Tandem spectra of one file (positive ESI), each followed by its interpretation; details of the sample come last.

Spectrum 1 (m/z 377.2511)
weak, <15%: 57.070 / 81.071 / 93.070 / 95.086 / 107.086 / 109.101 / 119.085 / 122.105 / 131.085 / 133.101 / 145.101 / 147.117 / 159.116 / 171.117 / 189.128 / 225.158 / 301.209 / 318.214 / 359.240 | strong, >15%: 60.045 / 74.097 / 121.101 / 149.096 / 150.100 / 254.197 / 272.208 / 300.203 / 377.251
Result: Composition C22H34NO4+; not identified further. The selected precursor is its M+1 isotope peak. (p = 0.94). Retention time: 219 s.

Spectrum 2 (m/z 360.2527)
weak, <15%: 60.045 [C2H6NO+] / 81.071 [C6H9+] / 93.070 [C7H9+] / 95.086 [C7H11+] / 109.102 [C8H13+] / 133.101 / 145.101 / 147.080 [C10H11O+] / 149.096 [C10H13O+] / 157.101 [C12H13+] / 159.118 / 171.117 [C13H15+ (loss of C9H19NO3)] / 199.148 [C15H19+ (loss of C7H15NO3)] / 218.245 / 227.179 [C17H23+ (loss of C5H11NO3)] / 255.175 [C18H23O+ (loss of C4H11NO2)] / 284.206 / 318.242 | strong, >15%: 74.097 [C4H12N+] / 107.086 [C8H11+] / 121.101 / 131.085 / 147.117 / 187.111 [C13H15O+ (loss of C9H19NO2)] / 255.211 [C19H27+ (loss of C3H7NO3)] / 283.205 / 301.215 / 360.254 [C22H34NO3+ (precursor)]
Result: Ion C22H34NO3+, likely [M+H]+ of C22H33NO3; structure open. (p = 0.85). Retention time: 216 s.

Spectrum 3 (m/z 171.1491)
weak, <15%: 55.055 [C4H7+ (loss of C5H12N2O)] / 56.050 [C3H6N+ (loss of C6H13NO)] / 83.086 [C6H11+ (loss of C3H8N2O)] / 90.904 / 105.055 / 107.951 / 122.019 / 125.961 / 131.085 / 132.065 / 132.081 / 150.014 / 159.104 | strong, >15%: 57.034 [C3H5O+ (loss of C6H14N2)] / 57.071 [C4H9+ (loss of C5H10N2O)] / 58.066 [C3H8N+ (loss of C6H11NO)] / 62.061 [C2H8NO+ (loss of C7H11N)] / 71.086 [C5H11+ (loss of C4H8N2O)] / 72.045 [C3H6NO+ (loss of C6H13N)] / 89.071 [C3H9N2O+ (loss of C6H10)] / 89.940 / 130.967 / 131.930 / 146.081 / 148.977 / 149.940 / 156.175 / 171.149 [C9H19N2O+ (precursor)]
Result: Ion C9H19N2O+, likely [M+H]+ of C9H18N2O; structure open. (p = 0.79). Retention time: 215 s.

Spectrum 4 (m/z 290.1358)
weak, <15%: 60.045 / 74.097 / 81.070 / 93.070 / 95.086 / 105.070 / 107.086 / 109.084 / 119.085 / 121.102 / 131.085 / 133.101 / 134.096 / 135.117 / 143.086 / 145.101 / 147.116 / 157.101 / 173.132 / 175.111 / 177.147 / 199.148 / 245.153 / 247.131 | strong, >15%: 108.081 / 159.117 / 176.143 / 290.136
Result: By mass alone: 134.096 C9H12N+, 119.085 C9H11+, 108.081 C7H10N+, 107.086 C8H11+, 105.070 C8H9+, 93.070 C7H9+, 74.097 C4H12N+. Tentative formulas, best first: C14H21NNaO4+ (82% of fragment height). Retention time: 219 s.

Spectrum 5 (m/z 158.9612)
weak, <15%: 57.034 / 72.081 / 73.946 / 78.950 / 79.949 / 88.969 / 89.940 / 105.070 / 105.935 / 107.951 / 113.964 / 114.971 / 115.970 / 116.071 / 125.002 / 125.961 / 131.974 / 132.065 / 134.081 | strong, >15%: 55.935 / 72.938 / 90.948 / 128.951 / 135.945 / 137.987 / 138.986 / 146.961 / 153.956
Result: Likely inorganic or metal-containing ion. (p = 0.80). Retention time: 217 s.

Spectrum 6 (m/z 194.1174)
weak, <15%: 57.071 [C4H9+ (loss of C7H7NO2)] / 79.055 [C6H7+ (loss of C5H9NO2)] / 81.070 [C6H9+ (loss of C5H7NO2)] / 82.934 / 89.060 / 94.073 / 95.086 [C7H11+ (loss of C4H5NO2)] / 109.101 [C8H13+ (loss of C3H3NO2)] / 136.047 / 137.096 [C9H13O+ (loss of C2H3NO)] / 138.066 / 138.091 [C8H12NO+ (loss of C3H4O)] / 142.981 / 151.112 [C10H15O+ (loss of HNCO)] / 154.981 / 179.106 / 188.924 | strong, >15%: 58.066 [C3H8N+ (loss of C8H8O2)] / 60.045 [C2H6NO+ (loss of C9H10O)] / 93.070 [C7H9+ (loss of C4H7NO2)] / 107.086 [C8H11+ (loss of C3H5NO2)] / 109.959 / 135.044 [C8H7O2+ (loss of C3H9N)] / 135.117 / 141.971 / 152.143 / 170.973 / 194.117 [C11H16NO2+ (precursor)]
Result: Ion C11H16NO2+, likely [M+H]+ of C11H15NO2; structure open. (p = 0.77). Retention time: 212 s.

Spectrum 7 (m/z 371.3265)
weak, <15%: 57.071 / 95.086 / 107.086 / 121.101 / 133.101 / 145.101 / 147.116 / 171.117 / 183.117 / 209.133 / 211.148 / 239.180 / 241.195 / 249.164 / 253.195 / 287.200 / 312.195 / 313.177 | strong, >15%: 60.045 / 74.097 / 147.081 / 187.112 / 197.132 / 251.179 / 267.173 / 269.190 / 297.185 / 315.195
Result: By mass alone: 171.117 C13H15+, 107.086 C8H11+, 95.086 C7H11+. Retention time: 213 s.

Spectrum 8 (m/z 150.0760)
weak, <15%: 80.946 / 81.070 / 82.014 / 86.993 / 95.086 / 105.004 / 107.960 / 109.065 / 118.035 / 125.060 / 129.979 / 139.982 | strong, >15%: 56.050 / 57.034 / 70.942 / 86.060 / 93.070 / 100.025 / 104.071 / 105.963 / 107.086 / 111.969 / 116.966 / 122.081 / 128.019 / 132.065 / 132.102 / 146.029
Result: Ion C5H12NO4+, likely [M+H]+ of C5H11NO4; structure open. Much of the strong signal is not assigned to this ion. Retention time: 219 s.

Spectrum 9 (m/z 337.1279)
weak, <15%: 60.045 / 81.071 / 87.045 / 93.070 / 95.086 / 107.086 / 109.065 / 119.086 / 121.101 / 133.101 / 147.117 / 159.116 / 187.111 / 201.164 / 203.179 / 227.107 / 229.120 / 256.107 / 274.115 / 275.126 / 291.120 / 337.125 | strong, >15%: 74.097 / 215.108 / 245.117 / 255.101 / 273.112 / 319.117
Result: Ion C17H21O7+, likely [M+H]+ of C17H20O7; structure open. Retention time: 213 s.

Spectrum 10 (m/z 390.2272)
weak, <15%: 58.066 / 60.045 / 74.097 / 107.086 / 145.065 [C10H9O+] / 145.101 / 147.080 / 157.101 [C12H13+] / 160.084 / 186.099 / 197.097 / 203.107 [C13H15O2+ (loss of C9H17NO3)] / 211.112 / 241.194 / 251.179 [C19H23+ (loss of C3H9NO5)] / 252.150 / 267.174 [C19H23O+ (loss of C3H9NO4)] / 269.189 [C19H25O+ (loss of C3H7NO4)] / 285.184 / 287.200 / 297.185 [C20H25O2+ (loss of C2H7NO3)] / 315.193 / 331.189 / 390.227 [C22H32NO5+ (precursor)] | strong, >15%: 159.080 [C11H11O+] / 185.096 [C13H13O+] / 313.179 [C20H25O3+ (loss of C2H7NO2)] / 314.182
Result: Ion C22H32NO5+, likely [M+NH4]+ of C22H28O5; structure open. (p = 0.82). Retention time: 214 s.
Candidates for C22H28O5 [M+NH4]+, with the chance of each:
  0.37 CC(=O)OC(C)(C)c1ccc2c(c1)C(=O)CC1C(C)(C(=O)O)CCCC21C
  0.06 C=C1C(=O)C23CCC1CC2C12CCCC(C)(COC1=O)C2CC3OC(C)=O
  0.57 something else

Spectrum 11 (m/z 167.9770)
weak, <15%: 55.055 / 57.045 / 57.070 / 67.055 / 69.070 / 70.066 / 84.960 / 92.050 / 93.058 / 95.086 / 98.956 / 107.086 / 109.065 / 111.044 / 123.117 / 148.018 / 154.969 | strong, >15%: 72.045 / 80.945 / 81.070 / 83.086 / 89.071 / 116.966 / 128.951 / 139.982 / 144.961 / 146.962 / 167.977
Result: Precursor loses CO to 139.982. Retention time: 212 s.

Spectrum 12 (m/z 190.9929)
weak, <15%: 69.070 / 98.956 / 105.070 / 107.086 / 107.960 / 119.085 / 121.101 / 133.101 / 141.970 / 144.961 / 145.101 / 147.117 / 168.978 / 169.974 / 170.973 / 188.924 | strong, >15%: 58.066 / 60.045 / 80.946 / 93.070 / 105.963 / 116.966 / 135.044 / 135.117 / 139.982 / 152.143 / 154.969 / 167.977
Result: Likely inorganic or metal-containing ion. (p = 0.80). Retention time: 217 s.

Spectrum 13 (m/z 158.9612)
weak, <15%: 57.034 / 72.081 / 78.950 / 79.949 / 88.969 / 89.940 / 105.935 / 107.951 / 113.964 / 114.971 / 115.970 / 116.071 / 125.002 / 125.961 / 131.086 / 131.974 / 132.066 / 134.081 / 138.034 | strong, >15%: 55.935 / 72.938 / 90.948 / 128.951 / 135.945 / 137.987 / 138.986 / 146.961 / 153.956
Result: Likely inorganic or metal-containing ion. (p = 0.80). Retention time: 211 s.

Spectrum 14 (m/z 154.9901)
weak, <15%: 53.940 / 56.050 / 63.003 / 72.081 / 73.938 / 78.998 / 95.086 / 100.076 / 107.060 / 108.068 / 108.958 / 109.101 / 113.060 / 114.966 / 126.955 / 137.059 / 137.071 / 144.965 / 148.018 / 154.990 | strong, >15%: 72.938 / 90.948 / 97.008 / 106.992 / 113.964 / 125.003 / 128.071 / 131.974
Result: Probably not a sample metabolite as such: iron adduct ion, FeC4H7N2O+. (p = 0.90). Retention time: 215 s.

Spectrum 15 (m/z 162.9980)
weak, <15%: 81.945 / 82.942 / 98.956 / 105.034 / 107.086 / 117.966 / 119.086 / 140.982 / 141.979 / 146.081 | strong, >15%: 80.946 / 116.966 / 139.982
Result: Likely inorganic or metal-containing ion. (p = 0.80). Retention time: 213 s.

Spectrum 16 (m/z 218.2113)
weak, <15%: 57.071 [C4H9+ (loss of C8H19NO2)] / 70.066 [C4H8N+ (loss of C8H20O2)] / 71.086 [C5H11+ (loss of C7H17NO2)] / 73.047 / 88.076 [C4H10NO+ (loss of C8H18O)] / 89.079 / 90.977 / 91.058 / 95.086 [C7H11+ (loss of C5H17NO2)] / 102.092 [C5H12NO+ (loss of C7H16O)] / 105.070 / 106.087 [C4H12NO2+ (loss of C8H16)] / 133.101 / 145.102 / 159.118 / 161.096 / 174.185 [C10H24NO+ (loss of C2H4O)] / 174.985 / 176.932 / 194.943 / 195.943 / 196.935 / 200.053 / 200.201 [C12H26NO+ (loss of H2O)] / 201.204 / 203.142 / 212.953 | strong, >15%: 218.211 [C12H28NO2+ (precursor)]
Result: Tentatively 2-[2-hydroxyethyl(octyl)amino]ethanol, CCCCCCCCN(CCO)CCO (C12H27NO2, [M+H]+). Class: Organonitrogen compounds. (p = 0.56). Retention time: 217 s.
Candidates, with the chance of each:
  0.56 2-[2-hydroxyethyl(octyl)amino]ethanol, CCCCCCCCN(CCO)CCO as [M+H]+
  0.07 Dodecanoic acid, CCCCCCCCCCCC(=O)O as [M+NH4]+
  0.37 something else

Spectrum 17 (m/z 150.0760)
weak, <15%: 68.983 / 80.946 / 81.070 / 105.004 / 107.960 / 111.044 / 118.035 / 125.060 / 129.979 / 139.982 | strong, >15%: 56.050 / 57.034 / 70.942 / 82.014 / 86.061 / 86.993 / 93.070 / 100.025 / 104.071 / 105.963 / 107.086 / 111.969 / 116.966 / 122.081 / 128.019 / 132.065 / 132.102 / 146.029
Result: Ion C5H12NO4+, likely [M+H]+ of C5H11NO4; structure open. Much of the strong signal is not assigned to this ion. Retention time: 213 s.

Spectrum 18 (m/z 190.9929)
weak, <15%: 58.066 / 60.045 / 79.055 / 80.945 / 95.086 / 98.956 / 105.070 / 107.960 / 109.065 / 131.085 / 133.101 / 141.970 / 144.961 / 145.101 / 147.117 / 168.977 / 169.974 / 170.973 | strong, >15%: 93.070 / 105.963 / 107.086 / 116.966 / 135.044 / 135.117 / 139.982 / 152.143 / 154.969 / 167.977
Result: Likely inorganic or metal-containing ion. (p = 0.80). Retention time: 211 s.

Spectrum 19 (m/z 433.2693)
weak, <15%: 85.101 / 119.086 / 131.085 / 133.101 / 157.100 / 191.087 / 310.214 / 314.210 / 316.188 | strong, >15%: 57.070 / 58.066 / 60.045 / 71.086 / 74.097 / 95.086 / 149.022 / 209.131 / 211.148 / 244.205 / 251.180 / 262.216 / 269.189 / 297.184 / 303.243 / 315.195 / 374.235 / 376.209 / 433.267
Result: By mass alone: 119.086 C9H11+, 95.086 C7H11+, 85.101 C6H13+, 58.066 C3H8N+, 57.070 C4H9+. Retention time: 218 s.

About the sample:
Source given for the study: environmental samples
MS platform: Q Exactive HF
Preparation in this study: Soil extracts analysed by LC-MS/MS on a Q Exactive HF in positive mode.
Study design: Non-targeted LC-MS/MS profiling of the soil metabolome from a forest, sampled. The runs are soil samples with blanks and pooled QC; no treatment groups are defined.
This injection: setting: forest; material: forest soil; method: positive mode LC-MS/MS, Q Exactive HF
Dataset: Tuebingen Forest Soil Meta-Metabolome
Accession: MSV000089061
